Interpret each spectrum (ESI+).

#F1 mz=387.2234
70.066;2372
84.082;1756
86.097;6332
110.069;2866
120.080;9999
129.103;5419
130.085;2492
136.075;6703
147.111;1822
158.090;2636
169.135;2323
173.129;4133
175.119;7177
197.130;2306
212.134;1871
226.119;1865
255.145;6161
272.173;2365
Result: Low-mass fragments fit 86.097 C5H12N+. Commonly read as 86.097 (leucine or isoleucine immonium), though other structures fit. Ranked ion formulas (unconfirmed): C17H31N4O6+, score 0.08. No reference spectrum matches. Observed at 201 s.

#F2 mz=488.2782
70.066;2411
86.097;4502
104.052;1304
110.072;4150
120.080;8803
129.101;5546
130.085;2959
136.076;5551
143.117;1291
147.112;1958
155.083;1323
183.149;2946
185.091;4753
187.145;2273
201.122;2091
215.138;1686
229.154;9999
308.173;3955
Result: Low-mass fragments fit 136.076 C8H10NO+, 86.097 C5H12N+. Commonly read as 136.076 (tyrosine immonium), 86.097 (leucine or isoleucine immonium), though other structures fit. No formula scored well. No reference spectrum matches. Observed at 202 s.

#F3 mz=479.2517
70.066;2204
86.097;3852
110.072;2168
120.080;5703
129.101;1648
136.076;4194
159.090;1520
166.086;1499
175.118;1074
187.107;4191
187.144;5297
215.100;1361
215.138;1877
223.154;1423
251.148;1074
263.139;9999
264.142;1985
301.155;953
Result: Low-mass fragments fit 136.076 C8H10NO+. Commonly read as 136.076 (tyrosine immonium), though other structures fit. No formula scored well. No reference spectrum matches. Observed at 200 s.

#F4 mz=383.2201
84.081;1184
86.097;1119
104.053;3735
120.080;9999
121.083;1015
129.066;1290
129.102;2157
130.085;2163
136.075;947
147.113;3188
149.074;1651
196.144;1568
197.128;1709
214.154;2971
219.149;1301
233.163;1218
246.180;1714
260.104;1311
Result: Low-mass fragments fit 136.075 C8H10NO+, 86.097 C5H12N+. No formula scored well. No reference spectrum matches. Observed at 202 s.

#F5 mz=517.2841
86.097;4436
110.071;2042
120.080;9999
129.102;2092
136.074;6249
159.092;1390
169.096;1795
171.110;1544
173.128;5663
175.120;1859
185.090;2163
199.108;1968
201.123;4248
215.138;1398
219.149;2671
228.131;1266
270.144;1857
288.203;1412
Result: Low-mass fragments fit 86.097 C5H12N+. Commonly read as 86.097 (leucine or isoleucine immonium), though other structures fit. No formula scored well. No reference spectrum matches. Observed at 203 s.

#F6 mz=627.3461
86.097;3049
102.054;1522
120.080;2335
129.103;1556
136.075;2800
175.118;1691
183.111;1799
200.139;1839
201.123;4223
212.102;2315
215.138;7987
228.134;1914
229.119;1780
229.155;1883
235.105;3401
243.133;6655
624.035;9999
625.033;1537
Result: Low-mass fragments fit 102.054 C4H8NO2+, 86.097 C5H12N+. Commonly read as 86.097 (leucine or isoleucine immonium), though other structures fit. No formula scored well. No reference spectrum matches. Observed at 199 s.

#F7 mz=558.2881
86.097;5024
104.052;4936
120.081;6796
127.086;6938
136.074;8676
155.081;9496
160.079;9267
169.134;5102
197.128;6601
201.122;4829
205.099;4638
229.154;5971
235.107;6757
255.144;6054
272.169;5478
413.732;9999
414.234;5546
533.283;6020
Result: C26H41N5NaO7+; most likely C26H41N5O7 as [M+Na]+. No structure assigned. Another ion of the same compound would help confirm this. Observed at 201 s.
Peak assignments: 127.086 = C6H11N2O+; 136.074 = C6H8N4+•; 155.081 = C7H11N2O2+; 169.134 = C9H17N2O+; 197.128 = C10H17N2O2+; 201.122 = C9H17N2O3+; 205.099 = C16H13+

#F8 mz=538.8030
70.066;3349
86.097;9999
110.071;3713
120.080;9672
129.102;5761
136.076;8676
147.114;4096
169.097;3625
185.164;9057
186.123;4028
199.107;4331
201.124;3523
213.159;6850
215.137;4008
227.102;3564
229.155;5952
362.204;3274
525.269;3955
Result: Low-mass fragments fit 136.076 C8H10NO+, 110.071 C5H8N3+, 86.097 C5H12N+. Commonly read as 136.076 (tyrosine immonium), 110.071 (histidine immonium), 86.097 (leucine or isoleucine immonium), though other structures fit. No formula scored well. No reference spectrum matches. Observed at 199 s.

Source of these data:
Organism: Mus musculus
Mass spectrometer: impact
Method: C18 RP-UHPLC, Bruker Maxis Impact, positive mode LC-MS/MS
Tags: GNPS, Metabolomics, mus musculus
